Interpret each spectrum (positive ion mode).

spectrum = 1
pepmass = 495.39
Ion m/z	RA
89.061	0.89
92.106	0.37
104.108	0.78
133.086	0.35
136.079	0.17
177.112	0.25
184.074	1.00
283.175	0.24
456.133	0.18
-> Fragments with one fitting formula: 133.086 C6H13O3+, 104.108 C5H14NO+. Commonly read as 133.086 (polyethylene glycol unit), 104.108 (choline), though other structures fit. No formula scored well. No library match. tR 19.4 min.

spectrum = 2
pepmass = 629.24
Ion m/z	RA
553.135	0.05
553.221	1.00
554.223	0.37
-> No formula scored well. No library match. tR 19.5 min.

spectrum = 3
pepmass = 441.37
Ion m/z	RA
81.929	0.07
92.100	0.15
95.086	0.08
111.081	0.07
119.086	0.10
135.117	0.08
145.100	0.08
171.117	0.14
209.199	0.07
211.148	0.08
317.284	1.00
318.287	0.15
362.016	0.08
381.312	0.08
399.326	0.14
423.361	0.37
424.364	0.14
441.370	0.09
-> Fragments with one fitting formula: 135.117 C10H15+, 119.086 C9H11+, 111.081 C7H11O+, 95.086 C7H11+. No formula scored well. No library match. tR 19.5 min.

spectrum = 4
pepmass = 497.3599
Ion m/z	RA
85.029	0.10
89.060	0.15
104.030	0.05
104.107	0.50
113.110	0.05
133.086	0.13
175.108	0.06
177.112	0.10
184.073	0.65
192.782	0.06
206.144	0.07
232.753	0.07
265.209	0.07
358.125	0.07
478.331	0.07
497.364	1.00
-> Fragments with one fitting formula: 133.086 C6H13O3+, 104.107 C5H14NO+, 89.060 C4H9O2+, 85.029 C4H5O2+. Commonly read as 133.086 (polyethylene glycol unit), 104.107 (choline), 89.060 (polyethylene glycol unit), though other structures fit. No formula scored well. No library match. tR 19.6 min.

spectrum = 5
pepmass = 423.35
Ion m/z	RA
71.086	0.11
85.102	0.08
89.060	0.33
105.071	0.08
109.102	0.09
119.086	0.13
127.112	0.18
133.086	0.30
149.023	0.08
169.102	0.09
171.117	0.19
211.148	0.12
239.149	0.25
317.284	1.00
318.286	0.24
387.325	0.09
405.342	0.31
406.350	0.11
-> Fragments with one fitting formula: 171.117 C13H15+, 169.102 C13H13+, 127.112 C8H15O+, 119.086 C9H11+, 109.102 C8H13+, 105.071 C8H9+, 89.060 C4H9O2+. Commonly read as 89.060 (polyethylene glycol unit), though other structures fit. No formula scored well. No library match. tR 19.6 min.

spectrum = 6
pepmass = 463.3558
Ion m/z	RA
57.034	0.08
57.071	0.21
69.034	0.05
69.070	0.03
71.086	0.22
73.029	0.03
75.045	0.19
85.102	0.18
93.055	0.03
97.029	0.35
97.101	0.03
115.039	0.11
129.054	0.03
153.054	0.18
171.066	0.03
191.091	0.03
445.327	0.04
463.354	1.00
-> Fragments with one fitting formula: 171.066 C8H11O4+, 115.039 C5H7O3+, 97.101 C7H13+, 97.029 C5H5O2+, 93.055 C3H9O3+, 85.102 C6H13+, 75.045 C3H7O2+, 73.029 C3H5O2+, 71.086 C5H11+, 69.070 C5H9+, 69.034 C4H5O+, 57.071 C4H9+, 57.034 C3H5O+. No formula scored well. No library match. tR 19.7 min.

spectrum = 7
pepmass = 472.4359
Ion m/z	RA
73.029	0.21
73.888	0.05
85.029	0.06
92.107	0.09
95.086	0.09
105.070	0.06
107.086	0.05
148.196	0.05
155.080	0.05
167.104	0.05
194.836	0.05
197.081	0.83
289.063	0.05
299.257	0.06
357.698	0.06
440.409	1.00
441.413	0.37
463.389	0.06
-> Fragments with one fitting formula: 105.070 C8H9+, 95.086 C7H11+, 85.029 C4H5O2+, 73.029 C3H5O2+. No formula scored well. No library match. tR 19.9 min.

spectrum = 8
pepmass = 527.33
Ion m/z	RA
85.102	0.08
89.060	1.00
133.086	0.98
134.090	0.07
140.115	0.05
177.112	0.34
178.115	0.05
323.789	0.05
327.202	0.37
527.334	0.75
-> Fragments with one fitting formula: 89.060 C4H9O2+, 85.102 C6H13+. Commonly read as 89.060 (polyethylene glycol unit), though other structures fit. No formula scored well. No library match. tR 19.9 min.

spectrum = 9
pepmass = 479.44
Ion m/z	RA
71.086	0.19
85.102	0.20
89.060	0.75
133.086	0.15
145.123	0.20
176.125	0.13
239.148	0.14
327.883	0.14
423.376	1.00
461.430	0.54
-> Fragments with one fitting formula: 145.123 C8H17O2+, 133.086 C6H13O3+, 89.060 C4H9O2+, 85.102 C6H13+, 71.086 C5H11+. Commonly read as 89.060 (polyethylene glycol unit), though other structures fit. No formula scored well. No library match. tR 20.1 min.

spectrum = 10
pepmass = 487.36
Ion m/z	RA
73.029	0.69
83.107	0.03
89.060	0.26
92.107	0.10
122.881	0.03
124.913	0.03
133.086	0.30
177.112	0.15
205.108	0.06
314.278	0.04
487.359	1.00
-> Fragments with one fitting formula: 133.086 C6H13O3+, 89.060 C4H9O2+, 73.029 C3H5O2+. Commonly read as 133.086 (polyethylene glycol unit), 89.060 (polyethylene glycol unit), though other structures fit. No formula scored well. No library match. tR 20.2 min.

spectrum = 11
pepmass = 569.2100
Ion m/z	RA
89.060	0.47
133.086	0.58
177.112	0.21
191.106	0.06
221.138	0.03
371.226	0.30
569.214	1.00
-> Fragments with one fitting formula: 133.086 C6H13O3+, 89.060 C4H9O2+. Commonly read as 133.086 (polyethylene glycol unit), 89.060 (polyethylene glycol unit), though other structures fit. No formula scored well. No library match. tR 20.2 min.

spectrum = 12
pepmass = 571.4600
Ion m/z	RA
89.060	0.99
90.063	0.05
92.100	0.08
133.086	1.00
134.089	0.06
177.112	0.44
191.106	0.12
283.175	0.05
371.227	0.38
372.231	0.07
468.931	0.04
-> Likely formula C29H60O9 ([M+NH4]+, ion C29H64NO9+). What was isolated is the M+1 isotope of that ion. (p = 0.85). tR 20.2 min.

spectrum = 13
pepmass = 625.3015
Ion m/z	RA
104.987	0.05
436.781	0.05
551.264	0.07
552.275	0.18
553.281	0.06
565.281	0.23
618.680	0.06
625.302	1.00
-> No formula scored well. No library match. tR 20.5 min.

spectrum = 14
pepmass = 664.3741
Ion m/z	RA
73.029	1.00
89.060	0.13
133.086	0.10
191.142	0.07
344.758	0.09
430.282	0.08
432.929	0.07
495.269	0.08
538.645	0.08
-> Fragments with one fitting formula: 133.086 C6H13O3+, 89.060 C4H9O2+, 73.029 C3H5O2+. No formula scored well. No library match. tR 20.8 min.

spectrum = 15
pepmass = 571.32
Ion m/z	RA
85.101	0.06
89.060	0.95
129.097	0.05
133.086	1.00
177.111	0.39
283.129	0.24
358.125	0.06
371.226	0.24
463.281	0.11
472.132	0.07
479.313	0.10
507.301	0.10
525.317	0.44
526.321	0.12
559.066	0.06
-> Fragments with one fitting formula: 89.060 C4H9O2+, 85.101 C6H13+. Commonly read as 89.060 (polyethylene glycol unit), though other structures fit. No formula scored well. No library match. tR 20.8 min.

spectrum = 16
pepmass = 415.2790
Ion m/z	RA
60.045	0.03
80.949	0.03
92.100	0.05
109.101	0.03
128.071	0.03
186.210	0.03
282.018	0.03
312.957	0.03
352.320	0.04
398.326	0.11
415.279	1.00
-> Fragments with one fitting formula: 128.071 C6H10NO2+, 109.101 C8H13+. No formula scored well. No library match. tR 20.8 min.

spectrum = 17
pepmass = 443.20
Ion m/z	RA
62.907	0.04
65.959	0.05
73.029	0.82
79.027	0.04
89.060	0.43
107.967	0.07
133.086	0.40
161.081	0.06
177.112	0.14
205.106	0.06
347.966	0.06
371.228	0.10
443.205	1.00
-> Fragments with one fitting formula: 133.086 C6H13O3+, 89.060 C4H9O2+, 73.029 C3H5O2+. Commonly read as 133.086 (polyethylene glycol unit), 89.060 (polyethylene glycol unit), though other structures fit. No formula scored well. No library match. tR 20.9 min.

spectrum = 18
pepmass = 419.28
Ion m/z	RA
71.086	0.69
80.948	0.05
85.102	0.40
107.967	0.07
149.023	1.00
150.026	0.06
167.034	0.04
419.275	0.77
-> Fragments with one fitting formula: 85.102 C6H13+, 71.086 C5H11+. No formula scored well. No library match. tR 21.1 min.

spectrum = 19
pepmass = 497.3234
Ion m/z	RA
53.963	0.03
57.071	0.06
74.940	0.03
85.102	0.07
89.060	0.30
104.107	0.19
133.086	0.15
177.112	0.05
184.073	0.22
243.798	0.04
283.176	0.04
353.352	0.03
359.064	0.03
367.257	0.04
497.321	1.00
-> Fragments with one fitting formula: 133.086 C6H13O3+, 104.107 C5H14NO+, 89.060 C4H9O2+, 85.102 C6H13+, 57.071 C4H9+. Commonly read as 133.086 (polyethylene glycol unit), 104.107 (choline), 89.060 (polyethylene glycol unit), though other structures fit. No formula scored well. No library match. tR 21.2 min.

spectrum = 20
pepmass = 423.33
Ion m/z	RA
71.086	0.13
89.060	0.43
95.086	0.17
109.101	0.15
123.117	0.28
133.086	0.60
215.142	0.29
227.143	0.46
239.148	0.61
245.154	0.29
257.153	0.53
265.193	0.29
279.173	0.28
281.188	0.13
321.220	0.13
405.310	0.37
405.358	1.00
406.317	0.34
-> Fragments with one fitting formula: 123.117 C9H15+, 109.101 C8H13+, 95.086 C7H11+, 89.060 C4H9O2+. Commonly read as 89.060 (polyethylene glycol unit), though other structures fit. No formula scored well. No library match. tR 21.2 min.

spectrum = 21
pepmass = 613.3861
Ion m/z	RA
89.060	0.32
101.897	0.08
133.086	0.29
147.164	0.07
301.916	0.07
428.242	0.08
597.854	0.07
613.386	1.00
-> Fragments with one fitting formula: 89.060 C4H9O2+. Commonly read as 89.060 (polyethylene glycol unit), though other structures fit. No formula scored well. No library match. tR 21.2 min.

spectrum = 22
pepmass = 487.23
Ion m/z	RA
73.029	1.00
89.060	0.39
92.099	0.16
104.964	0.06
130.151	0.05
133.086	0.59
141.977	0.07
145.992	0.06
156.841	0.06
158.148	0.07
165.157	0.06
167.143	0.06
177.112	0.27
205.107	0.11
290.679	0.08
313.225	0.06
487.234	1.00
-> Fragments with one fitting formula: 133.086 C6H13O3+, 89.060 C4H9O2+, 73.029 C3H5O2+. Commonly read as 133.086 (polyethylene glycol unit), 89.060 (polyethylene glycol unit), though other structures fit. No formula scored well. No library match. tR 21.3 min.

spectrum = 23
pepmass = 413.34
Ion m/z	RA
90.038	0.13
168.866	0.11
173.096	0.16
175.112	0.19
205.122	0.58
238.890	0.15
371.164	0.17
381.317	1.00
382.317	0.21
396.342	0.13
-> No formula scored well. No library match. tR 21.7 min.

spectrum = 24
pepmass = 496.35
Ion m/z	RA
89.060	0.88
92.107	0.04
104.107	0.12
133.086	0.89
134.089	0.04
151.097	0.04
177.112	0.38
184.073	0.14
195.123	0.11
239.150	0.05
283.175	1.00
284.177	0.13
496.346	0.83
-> Fragments with one fitting formula: 104.107 C5H14NO+, 89.060 C4H9O2+. Commonly read as 89.060 (polyethylene glycol unit), though other structures fit. No formula scored well. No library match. tR 21.8 min.

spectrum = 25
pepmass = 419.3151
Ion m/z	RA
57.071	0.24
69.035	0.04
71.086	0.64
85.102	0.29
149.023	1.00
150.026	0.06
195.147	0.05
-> Fragments with one fitting formula: 85.102 C6H13+, 71.086 C5H11+. No formula scored well. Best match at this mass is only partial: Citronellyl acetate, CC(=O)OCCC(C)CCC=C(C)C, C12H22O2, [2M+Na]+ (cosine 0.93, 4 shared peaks). tR 21.8 min.

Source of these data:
Organism or sample type: Theonella swinhoei
Instrument: Q Exactive
Preparation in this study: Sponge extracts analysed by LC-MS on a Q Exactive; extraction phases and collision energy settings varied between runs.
Study design: Extracts of Theonella swinhoei (white chemotype) sponges from Israel and Japan were analysed by LC-MS to study production of theonellamide peptides. Runs cover whole sponge, separated cell fractions and different extraction or acquisition settings.
Material: sponge tissue
Project: Theonella swinhoei (white chemotype)
